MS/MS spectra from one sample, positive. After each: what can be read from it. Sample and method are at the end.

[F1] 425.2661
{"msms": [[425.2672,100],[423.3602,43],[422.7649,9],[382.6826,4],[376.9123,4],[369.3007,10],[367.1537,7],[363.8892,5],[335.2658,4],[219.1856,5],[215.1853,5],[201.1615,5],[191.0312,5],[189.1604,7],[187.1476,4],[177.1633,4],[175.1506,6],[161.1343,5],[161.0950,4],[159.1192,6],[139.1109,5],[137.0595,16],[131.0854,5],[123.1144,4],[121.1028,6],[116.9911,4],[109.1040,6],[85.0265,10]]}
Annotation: Low-mass fragments fit 131.0854 C10H11+. Eluted at 8.6 min.

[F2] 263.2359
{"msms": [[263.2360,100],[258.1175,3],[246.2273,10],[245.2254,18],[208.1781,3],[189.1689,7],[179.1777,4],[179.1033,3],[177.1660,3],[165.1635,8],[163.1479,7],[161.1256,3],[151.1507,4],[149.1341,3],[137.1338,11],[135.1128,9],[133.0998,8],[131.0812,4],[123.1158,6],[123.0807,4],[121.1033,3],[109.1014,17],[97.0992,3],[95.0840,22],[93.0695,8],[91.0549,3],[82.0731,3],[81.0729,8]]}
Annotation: Ion formula C18H31O+; adduct and structure open. This scan alone may not settle the call. Eluted at 8.7 min.

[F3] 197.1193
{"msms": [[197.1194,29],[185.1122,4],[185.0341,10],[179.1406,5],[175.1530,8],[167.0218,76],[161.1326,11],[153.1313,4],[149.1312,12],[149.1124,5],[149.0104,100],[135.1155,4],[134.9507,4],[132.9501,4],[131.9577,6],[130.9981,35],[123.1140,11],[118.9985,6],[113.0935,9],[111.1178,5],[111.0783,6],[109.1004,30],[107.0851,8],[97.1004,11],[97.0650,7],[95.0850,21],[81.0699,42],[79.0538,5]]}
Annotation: Low-mass fragments fit 97.0650 C6H9O+. Eluted at 8.7 min.

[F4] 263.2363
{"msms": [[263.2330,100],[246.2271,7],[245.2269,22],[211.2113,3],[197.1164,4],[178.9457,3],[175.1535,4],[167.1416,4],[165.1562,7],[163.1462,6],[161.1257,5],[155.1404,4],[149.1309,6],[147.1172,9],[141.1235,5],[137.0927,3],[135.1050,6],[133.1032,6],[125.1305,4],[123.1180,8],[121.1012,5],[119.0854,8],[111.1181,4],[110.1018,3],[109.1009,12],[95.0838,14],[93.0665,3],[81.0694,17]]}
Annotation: Low-mass fragments fit 149.1309 C11H17+, 121.1012 C9H13+, 119.0854 C9H11+, 109.1009 C8H13+, 81.0694 C6H9+. Eluted at 8.7 min.

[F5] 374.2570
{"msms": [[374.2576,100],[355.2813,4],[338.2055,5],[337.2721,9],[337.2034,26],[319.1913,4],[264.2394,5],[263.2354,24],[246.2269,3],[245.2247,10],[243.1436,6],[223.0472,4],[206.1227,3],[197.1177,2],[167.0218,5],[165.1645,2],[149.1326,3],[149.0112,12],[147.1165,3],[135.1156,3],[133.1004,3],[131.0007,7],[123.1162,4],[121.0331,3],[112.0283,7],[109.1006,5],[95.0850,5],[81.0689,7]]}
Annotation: Low-mass fragments fit 149.1326 C11H17+, 147.1165 C11H15+, 135.1156 C10H15+, 133.1004 C10H13+, 123.1162 C9H15+, 109.1006 C8H13+, 95.0850 C7H11+, 81.0689 C6H9+. Eluted at 8.7 min.

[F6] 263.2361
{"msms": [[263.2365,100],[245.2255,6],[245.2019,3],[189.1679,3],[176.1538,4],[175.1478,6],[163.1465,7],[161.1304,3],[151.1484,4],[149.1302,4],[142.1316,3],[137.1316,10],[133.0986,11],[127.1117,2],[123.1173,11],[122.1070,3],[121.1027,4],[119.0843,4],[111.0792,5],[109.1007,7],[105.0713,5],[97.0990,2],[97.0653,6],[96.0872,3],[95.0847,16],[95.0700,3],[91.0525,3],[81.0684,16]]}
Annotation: Ion formula C18H31O+; adduct and structure open. May be an in-source fragment. Eluted at 8.7 min.

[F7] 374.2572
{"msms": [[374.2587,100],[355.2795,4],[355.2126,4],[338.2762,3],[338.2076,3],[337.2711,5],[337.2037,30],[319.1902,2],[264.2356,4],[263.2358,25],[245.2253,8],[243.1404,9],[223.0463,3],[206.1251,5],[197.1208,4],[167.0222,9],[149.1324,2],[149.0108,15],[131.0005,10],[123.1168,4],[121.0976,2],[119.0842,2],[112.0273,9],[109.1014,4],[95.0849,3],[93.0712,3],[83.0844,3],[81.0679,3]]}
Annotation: Low-mass fragments fit 149.1324 C11H17+, 123.1168 C9H15+, 119.0842 C9H11+, 109.1014 C8H13+, 95.0849 C7H11+, 83.0844 C6H11+. Eluted at 8.7 min.

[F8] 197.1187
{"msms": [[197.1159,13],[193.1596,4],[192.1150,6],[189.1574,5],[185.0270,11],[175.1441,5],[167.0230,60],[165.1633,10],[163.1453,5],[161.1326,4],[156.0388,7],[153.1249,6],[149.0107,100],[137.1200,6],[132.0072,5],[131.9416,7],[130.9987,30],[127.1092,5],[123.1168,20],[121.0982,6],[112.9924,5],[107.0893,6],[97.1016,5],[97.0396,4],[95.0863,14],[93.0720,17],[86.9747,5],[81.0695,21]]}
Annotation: Low-mass fragments fit 123.1168 C9H15+, 81.0695 C6H9+. Eluted at 8.7 min.

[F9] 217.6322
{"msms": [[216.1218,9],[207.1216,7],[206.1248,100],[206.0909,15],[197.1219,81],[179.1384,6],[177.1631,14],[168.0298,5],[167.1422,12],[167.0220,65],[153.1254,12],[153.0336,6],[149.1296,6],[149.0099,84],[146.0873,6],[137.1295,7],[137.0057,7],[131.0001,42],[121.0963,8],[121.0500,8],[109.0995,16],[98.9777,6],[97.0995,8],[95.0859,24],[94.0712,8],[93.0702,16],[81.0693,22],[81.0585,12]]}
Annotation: Not annotated. Eluted at 8.8 min.

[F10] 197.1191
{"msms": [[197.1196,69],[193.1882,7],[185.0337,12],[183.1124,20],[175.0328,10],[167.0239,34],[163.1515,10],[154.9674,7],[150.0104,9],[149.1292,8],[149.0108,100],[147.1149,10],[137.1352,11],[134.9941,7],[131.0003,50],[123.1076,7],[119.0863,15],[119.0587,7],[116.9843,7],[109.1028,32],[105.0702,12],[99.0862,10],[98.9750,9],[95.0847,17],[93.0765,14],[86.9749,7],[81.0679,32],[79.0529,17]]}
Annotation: Low-mass fragments fit 105.0702 C8H9+. Eluted at 8.8 min.

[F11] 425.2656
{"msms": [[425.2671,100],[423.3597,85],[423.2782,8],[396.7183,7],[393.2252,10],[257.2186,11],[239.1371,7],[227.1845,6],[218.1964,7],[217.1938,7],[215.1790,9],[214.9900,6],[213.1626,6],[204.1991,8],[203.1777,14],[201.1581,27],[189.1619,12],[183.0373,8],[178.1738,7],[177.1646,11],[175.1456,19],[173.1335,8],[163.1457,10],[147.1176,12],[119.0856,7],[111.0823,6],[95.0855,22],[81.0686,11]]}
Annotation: Low-mass fragments fit 119.0856 C9H11+, 95.0855 C7H11+. Eluted at 8.8 min.

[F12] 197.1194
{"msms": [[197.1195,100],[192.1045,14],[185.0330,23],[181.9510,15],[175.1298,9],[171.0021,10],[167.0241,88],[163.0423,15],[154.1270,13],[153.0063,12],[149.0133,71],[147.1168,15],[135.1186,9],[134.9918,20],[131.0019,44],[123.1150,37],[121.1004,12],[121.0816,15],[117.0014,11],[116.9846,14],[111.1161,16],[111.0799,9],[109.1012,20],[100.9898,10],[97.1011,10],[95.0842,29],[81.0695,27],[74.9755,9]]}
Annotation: Low-mass fragments fit 147.1168 C11H15+. Eluted at 8.8 min.

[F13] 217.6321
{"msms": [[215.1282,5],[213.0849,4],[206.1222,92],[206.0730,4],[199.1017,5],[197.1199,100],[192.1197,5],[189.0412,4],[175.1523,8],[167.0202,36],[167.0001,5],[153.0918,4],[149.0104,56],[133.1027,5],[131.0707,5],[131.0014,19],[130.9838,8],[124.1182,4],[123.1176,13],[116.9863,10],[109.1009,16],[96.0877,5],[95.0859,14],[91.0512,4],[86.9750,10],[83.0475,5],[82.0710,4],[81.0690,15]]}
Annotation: Unknown. Eluted at 8.8 min.

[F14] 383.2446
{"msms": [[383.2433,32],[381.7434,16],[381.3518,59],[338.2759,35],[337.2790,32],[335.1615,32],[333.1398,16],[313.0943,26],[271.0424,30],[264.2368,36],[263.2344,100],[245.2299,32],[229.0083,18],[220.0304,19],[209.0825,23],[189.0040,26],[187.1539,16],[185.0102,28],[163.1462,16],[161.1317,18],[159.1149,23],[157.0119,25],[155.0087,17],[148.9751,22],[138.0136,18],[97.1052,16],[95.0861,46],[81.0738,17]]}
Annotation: Low-mass fragments fit 161.1317 C12H17+. Eluted at 8.8 min.

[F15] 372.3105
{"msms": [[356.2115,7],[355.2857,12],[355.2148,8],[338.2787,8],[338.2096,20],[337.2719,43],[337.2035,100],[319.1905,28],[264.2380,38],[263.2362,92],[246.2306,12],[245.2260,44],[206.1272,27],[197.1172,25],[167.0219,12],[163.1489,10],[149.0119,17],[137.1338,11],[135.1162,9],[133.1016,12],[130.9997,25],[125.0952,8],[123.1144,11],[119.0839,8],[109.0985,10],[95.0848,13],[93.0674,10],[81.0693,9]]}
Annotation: Ion formula C21H42NO4+; adduct and structure open. This scan alone may not settle the call. Eluted at 8.8 min.

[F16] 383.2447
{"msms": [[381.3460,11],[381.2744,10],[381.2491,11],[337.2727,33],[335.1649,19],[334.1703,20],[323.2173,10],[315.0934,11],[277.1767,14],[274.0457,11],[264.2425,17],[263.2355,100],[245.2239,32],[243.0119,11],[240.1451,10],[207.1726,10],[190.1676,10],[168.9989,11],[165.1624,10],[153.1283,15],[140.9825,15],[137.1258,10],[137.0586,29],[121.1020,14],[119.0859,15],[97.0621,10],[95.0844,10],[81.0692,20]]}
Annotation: Low-mass fragments fit 165.1624 C12H21+, 119.0859 C9H11+, 95.0844 C7H11+, 81.0692 C6H9+. Eluted at 8.9 min.

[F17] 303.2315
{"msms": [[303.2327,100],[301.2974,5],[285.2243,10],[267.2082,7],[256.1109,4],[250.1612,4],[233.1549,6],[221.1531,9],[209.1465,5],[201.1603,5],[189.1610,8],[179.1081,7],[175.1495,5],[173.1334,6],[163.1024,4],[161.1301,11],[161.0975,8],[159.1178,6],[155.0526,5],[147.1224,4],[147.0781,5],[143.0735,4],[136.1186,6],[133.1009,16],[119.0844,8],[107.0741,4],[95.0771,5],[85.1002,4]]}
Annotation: Low-mass fragments fit 133.1009 C10H13+, 119.0844 C9H11+, 85.1002 C6H13+. Eluted at 8.9 min.

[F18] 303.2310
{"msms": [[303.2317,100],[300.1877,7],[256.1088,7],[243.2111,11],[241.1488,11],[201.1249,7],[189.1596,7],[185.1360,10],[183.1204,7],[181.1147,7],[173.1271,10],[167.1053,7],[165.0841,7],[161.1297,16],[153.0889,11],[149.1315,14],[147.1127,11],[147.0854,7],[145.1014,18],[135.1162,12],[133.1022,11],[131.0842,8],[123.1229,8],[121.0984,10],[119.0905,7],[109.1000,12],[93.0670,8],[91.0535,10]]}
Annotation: Ion formula C20H31O2+; adduct and structure open. Eluted at 8.9 min.

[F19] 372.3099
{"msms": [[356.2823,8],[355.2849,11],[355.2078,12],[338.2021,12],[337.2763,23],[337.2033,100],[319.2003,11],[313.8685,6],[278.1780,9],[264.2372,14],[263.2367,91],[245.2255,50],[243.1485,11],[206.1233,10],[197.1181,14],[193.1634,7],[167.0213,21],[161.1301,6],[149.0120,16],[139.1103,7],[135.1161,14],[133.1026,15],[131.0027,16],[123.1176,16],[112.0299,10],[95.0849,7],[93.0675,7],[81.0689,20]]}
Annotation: Ion formula C21H42NO4+; adduct and structure open. Eluted at 8.9 min.

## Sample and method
Species: Mus musculus
Instrument: maXis
Treatment: control with PIC
Material: feces
Title: CalTech murine model autism study
MassIVE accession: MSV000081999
